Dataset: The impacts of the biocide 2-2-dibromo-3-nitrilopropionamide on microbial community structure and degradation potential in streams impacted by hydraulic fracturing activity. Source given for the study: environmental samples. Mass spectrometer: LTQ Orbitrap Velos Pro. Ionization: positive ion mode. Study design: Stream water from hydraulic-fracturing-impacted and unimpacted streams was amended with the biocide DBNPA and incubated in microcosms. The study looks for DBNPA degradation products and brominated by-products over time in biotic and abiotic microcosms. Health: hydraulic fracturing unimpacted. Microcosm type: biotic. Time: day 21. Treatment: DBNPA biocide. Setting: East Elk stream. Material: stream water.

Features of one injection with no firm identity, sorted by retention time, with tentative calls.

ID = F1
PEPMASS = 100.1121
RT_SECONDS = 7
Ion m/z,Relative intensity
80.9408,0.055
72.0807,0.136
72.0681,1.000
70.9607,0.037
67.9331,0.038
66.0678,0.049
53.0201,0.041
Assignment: Composition C6H14N+; not identified further. This ion alone may not settle the call. Some main peaks are unassigned, so the spectrum may be mixed.

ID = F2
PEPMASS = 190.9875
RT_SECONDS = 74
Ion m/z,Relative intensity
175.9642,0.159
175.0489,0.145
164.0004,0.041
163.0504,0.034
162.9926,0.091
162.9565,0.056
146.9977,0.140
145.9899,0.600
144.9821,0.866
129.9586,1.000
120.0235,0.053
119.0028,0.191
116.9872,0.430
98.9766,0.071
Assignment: Reads as iron adduct ion (FeC4H9NO4+).

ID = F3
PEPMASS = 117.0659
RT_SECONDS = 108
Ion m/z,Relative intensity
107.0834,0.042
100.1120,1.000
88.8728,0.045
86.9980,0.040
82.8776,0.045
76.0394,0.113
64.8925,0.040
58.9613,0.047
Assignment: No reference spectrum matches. No confident formula.

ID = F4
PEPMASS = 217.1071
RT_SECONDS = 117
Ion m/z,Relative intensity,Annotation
199.0965,0.461,C10H15O4+
173.0808,0.402,C8H13O4+
155.0703,1.000,C8H11O3+
120.0236,0.040,
111.0805,0.045,C7H11O+
111.0441,0.036,
Assignment: Tentative composition C10H17O5+. The call may need more than this one scan.
Ranked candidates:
- 0.10 bis(2-hydroxyethyl) hexanedioate, O=C(CCCCC(=O)OCCO)OCCO as [M+H-H2O]+
- 0.10 Lactone G (AA-DEG), O=C1CCCCC(=O)OCCOCCO1 as [M+H]+
- 0.07 6-[2-(2-hydroxyethoxy)ethoxy]-6-oxohexanoic acid, O=C(O)CCCCC(=O)OCCOCCO as [M+H-H2O]+
- 0.73 other

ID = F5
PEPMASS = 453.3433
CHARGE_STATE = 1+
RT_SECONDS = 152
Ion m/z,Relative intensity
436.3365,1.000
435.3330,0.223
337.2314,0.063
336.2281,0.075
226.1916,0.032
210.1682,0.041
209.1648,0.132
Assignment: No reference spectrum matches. Ranked ion formulas (unconfirmed): C23H49O8+ 0.53. If right, neutral C23H48O8, [M+H]+. Neutral losses: H2O to 435.3330.

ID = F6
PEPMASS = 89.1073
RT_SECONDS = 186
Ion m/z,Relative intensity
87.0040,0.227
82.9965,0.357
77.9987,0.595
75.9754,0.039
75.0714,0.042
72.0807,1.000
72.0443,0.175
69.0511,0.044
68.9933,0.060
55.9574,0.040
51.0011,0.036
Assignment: C4H13N2+; most likely C4H12N2 as [M+H]+. No structure assigned. Some main peaks are unassigned, so the spectrum may be mixed.

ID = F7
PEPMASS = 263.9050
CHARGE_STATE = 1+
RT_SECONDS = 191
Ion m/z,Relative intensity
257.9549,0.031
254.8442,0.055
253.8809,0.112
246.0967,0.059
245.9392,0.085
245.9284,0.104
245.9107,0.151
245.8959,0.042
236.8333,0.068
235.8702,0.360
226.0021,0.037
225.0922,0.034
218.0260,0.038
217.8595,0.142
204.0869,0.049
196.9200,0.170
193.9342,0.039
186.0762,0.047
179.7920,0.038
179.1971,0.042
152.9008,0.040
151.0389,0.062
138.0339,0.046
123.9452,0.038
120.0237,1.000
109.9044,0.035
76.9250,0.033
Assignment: Reads as inorganic or metal-containing ion.

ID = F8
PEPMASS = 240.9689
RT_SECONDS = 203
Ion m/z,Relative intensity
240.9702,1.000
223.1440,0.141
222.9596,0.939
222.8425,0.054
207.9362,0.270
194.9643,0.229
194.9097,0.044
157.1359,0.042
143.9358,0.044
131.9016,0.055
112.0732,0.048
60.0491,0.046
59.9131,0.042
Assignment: Reads as inorganic or metal-containing ion.

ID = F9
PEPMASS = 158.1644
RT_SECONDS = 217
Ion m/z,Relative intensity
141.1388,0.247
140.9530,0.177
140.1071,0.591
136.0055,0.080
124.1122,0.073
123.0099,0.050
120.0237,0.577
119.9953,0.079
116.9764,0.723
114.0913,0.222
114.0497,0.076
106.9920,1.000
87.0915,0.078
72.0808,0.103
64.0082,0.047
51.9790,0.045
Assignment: Tentative composition C8H20N3+. The call may need more than this one scan. Some main peaks are unassigned, so the spectrum may be mixed.

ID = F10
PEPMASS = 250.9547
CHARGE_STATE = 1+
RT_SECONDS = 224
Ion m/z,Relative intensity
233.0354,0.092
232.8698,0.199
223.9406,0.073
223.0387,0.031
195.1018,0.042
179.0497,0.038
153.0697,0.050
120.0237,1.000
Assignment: Reads as inorganic or metal-containing ion. A better scan would help confirm this.

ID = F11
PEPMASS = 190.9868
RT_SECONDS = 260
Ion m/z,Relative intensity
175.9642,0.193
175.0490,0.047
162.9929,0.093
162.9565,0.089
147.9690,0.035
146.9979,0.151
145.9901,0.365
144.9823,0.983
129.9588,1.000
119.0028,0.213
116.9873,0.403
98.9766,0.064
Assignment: Reads as iron adduct ion (FeC4H9NO4+).

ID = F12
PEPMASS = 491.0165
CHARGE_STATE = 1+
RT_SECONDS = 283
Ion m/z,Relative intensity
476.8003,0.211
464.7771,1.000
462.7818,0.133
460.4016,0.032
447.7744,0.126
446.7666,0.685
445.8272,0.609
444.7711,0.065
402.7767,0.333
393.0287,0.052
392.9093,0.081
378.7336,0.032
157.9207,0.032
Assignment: Reads as inorganic or metal-containing ion.

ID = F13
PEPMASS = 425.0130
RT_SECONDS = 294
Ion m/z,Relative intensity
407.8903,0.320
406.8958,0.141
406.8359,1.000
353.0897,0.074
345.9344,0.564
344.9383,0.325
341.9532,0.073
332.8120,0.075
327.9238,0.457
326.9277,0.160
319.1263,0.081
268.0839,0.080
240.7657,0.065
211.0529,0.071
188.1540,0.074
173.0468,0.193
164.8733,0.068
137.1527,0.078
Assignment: Reads as inorganic or metal-containing ion.

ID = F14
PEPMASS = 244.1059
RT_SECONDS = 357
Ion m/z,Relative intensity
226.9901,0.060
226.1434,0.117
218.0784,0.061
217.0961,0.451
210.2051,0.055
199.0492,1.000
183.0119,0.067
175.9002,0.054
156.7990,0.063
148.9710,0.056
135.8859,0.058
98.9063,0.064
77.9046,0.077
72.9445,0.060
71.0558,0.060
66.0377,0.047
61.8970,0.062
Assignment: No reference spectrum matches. No confident formula. Neutral losses: HCN to 217.0961, C2H7N to 199.0492.

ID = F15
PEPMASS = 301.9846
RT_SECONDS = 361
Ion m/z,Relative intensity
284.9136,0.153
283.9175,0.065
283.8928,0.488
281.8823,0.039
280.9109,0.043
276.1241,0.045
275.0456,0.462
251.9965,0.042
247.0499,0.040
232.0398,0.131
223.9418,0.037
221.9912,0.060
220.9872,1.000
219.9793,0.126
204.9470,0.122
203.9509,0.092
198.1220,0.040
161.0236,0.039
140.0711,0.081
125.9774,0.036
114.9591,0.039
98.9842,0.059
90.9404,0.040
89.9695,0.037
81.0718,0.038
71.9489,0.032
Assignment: Reads as inorganic or metal-containing ion.

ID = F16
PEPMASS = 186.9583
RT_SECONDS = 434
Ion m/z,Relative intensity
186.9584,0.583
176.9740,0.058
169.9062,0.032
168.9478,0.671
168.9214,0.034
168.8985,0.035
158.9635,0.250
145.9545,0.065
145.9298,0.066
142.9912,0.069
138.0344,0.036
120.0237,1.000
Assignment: Reads as inorganic or metal-containing ion.

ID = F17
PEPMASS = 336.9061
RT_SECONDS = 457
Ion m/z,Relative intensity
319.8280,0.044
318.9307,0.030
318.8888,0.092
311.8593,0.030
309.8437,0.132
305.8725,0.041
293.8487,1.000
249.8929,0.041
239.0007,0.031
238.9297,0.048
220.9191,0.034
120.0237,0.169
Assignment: Reads as inorganic or metal-containing ion.

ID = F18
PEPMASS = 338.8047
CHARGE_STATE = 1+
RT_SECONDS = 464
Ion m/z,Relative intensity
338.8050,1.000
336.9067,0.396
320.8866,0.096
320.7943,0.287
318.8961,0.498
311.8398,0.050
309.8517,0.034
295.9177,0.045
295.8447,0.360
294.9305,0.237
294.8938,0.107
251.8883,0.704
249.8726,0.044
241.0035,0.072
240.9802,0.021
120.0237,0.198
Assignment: Reads as inorganic or metal-containing ion.

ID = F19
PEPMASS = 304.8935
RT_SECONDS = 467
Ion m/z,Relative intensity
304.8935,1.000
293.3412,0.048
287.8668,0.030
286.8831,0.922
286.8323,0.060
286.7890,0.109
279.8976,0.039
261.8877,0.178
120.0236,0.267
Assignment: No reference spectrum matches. No confident formula. Neutral losses: H2O to 286.8831, HNCO to 261.8877.
